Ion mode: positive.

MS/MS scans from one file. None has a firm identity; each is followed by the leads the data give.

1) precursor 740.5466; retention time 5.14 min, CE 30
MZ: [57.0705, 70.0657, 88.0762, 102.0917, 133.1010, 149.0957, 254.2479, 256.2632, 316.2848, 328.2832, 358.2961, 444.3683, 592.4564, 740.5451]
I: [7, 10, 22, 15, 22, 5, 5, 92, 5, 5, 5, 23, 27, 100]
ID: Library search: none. Formula: undetermined. By mass alone: 102.0917 C5H12NO+, 88.0762 C4H10NO+, 70.0657 C4H8N+, 57.0705 C4H9+.

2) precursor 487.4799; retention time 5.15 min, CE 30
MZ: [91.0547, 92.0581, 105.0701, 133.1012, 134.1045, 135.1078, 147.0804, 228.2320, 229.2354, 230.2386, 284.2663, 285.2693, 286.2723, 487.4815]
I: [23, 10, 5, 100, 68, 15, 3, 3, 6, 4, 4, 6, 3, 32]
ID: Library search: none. Formula: undetermined. By mass alone: 133.1012 C10H13+, 91.0547 C7H7+. Possible markers: 91.0547 (benzyl or tropylium).

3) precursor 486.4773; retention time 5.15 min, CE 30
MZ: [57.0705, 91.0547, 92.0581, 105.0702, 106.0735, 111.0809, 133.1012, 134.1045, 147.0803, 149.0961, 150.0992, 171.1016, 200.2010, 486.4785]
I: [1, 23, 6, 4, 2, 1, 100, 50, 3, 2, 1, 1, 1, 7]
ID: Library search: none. Formula: undetermined. By mass alone: 133.1012 C10H13+, 91.0547 C7H7+. Possible markers: 91.0547 (benzyl or tropylium).

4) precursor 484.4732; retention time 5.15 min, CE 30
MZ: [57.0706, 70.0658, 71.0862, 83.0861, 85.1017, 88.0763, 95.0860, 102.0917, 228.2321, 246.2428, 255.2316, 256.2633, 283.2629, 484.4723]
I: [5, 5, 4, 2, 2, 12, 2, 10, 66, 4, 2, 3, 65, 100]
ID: Tentative composition C30H62NO3+.
Peak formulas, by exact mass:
  m/z 57.0706 C4H9+
  m/z 70.0658 C4H8N+
  m/z 71.0862 C5H11+
  m/z 88.0763 C4H10NO+
  m/z 102.0917 C5H12NO+
  m/z 228.2321 C14H30NO+
  m/z 246.2428 C14H32NO2+
  m/z 484.4723 precursor

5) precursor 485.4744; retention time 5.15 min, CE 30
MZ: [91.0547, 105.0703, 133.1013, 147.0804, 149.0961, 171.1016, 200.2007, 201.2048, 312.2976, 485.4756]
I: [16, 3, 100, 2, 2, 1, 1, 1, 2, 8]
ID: Tentative composition C30H62NO3+. The selected precursor is its M+1 isotope peak.

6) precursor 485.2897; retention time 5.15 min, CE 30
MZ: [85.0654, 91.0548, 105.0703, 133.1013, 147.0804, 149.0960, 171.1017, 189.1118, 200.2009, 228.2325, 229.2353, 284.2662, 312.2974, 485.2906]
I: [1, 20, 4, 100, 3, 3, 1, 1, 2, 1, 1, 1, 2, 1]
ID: Likely CCCc1ccc(C2OC(C(O)CO)C3OC(c4ccc(CCC)cc4)OC(CCC)C3O2)cc1 (C29H40O6, [M+H]+).
Ranked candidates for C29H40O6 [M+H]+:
  CCCc1ccc(C2OC(C(O)CO)C3OC(c4ccc(CCC)cc4)OC(CCC)C3O2)cc1, p=0.77
  other, p=0.23
Peak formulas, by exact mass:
  m/z 91.0548 C7H7+ benzyl/tropylium
  m/z 133.1013 C10H13+
  m/z 485.2906 precursor

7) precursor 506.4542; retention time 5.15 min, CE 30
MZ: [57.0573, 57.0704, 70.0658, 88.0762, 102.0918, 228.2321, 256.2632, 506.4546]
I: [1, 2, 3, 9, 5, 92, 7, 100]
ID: Tentative composition C30H61NNaO3+. This ion alone may not settle the call.
Peak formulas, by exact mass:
  m/z 88.0762 C4H10NO+
  m/z 102.0918 C5H12NO+
  m/z 228.2321 C14H30NO+
  m/z 506.4546 precursor

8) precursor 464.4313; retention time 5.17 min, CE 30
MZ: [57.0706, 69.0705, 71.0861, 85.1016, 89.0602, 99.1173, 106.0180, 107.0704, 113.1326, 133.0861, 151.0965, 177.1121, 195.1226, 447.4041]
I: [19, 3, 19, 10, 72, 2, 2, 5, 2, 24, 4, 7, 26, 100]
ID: Ion formula C26H58NO5+; adduct and structure open. Class: Organooxygen compounds.
Peak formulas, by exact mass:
  m/z 57.0706 C4H9+
  m/z 71.0861 C5H11+
  m/z 85.1016 C6H13+
  m/z 107.0704 C4H11O3+
  m/z 195.1226 C8H19O5+

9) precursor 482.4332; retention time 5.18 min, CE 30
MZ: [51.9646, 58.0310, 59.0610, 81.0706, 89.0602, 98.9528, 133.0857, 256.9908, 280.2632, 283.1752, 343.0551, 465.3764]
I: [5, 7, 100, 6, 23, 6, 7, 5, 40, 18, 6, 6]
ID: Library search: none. Formula: undetermined. By mass alone: 89.0602 C4H9O2+, 81.0706 C6H9+, 59.0610 C2H7N2+. Possible markers: 89.0602 (polyethylene glycol unit).

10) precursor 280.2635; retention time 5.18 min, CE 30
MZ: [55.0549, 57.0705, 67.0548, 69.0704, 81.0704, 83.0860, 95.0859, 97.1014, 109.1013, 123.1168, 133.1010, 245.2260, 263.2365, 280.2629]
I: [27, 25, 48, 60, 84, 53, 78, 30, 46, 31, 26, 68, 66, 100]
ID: Tentatively the lipid FA 18:2 amide (C18H33NO, [M+H]+).
Peak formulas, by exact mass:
  m/z 55.0549 C4H7+
  m/z 57.0705 C4H9+
  m/z 67.0548 C5H7+
  m/z 69.0704 C5H9+
  m/z 81.0704 C6H9+ (loss of C12H25NO)
  m/z 83.0860 C6H11+ (loss of C12H23NO)
  m/z 95.0859 C7H11+ (loss of C11H23NO)
  m/z 97.1014 C7H13+ (loss of C11H21NO)
  m/z 109.1013 C8H13+ (loss of C10H21NO)
  m/z 123.1168 C9H15+ (loss of C9H19NO)
  m/z 133.1010 C10H13+ (loss of C8H21NO)
  m/z 280.2629 precursor

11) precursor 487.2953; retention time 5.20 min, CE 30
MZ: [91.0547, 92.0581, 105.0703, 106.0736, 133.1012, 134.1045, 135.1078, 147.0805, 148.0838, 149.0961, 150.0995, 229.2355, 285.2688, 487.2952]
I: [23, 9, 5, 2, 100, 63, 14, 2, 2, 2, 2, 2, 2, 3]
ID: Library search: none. Formula: undetermined. By mass alone: 133.1012 C10H13+, 105.0703 C8H9+, 91.0547 C7H7+. Possible markers: 91.0547 (benzyl or tropylium).

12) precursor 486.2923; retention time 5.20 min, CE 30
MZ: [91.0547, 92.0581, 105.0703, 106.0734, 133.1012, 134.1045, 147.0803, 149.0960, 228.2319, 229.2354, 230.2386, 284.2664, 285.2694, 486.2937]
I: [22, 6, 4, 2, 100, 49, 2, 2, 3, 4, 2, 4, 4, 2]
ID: [M+H]+ of C29H40O6; best candidate, uncertain: CCCc1ccc(C2OC(C(O)CO)C3OC(c4ccc(CCC)cc4)OC(CCC)C3O2)cc1. The selected precursor is its M+1 isotope peak.

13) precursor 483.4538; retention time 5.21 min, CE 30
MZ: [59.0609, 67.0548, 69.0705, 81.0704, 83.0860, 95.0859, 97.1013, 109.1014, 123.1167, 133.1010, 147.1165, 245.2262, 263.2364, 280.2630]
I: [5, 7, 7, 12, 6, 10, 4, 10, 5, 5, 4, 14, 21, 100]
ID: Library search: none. Formula: undetermined. By mass alone: 109.1014 C8H13+, 95.0859 C7H11+, 83.0860 C6H11+, 81.0704 C6H9+, 69.0705 C5H9+, 67.0548 C5H7+, 59.0609 C2H7N2+.

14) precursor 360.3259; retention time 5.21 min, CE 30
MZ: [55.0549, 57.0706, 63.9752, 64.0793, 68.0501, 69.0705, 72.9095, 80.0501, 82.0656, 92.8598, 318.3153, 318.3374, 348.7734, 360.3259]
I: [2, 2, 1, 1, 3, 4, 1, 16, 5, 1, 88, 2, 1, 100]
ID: Tentative composition C24H42NO+.

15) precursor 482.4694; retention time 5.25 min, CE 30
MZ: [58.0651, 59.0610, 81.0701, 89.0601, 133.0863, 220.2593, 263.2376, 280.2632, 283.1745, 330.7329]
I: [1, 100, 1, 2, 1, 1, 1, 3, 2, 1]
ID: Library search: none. Tentative formulas, best first: C29H60N3O2+ (69% of fragment height). By mass alone: 59.0610 C2H7N2+.
